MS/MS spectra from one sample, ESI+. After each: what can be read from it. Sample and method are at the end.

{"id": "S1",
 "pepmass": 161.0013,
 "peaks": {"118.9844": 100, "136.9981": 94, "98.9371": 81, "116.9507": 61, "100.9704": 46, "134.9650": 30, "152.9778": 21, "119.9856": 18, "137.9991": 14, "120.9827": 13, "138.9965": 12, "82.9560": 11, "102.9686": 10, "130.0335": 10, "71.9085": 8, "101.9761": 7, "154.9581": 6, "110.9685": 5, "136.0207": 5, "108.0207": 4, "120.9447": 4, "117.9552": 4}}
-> Likely inorganic or metal-containing ion. It comes off at 16 s.

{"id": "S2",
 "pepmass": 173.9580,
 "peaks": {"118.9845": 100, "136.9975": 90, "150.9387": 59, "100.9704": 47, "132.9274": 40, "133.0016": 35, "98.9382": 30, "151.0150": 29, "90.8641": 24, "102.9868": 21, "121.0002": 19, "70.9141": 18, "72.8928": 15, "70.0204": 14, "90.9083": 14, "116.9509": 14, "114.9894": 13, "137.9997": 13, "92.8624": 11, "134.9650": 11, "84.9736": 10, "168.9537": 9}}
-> Likely inorganic or metal-containing ion. It comes off at 16 s.

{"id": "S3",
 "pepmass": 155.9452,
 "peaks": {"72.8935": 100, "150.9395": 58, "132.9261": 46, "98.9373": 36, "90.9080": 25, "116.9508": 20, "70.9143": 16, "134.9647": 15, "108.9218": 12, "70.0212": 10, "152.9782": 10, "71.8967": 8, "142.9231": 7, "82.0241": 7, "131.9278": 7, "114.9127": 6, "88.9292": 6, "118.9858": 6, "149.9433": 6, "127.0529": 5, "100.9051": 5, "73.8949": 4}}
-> Likely inorganic or metal-containing ion. It comes off at 16 s.

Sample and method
MS platform: impact HD
Run type: blank
Project: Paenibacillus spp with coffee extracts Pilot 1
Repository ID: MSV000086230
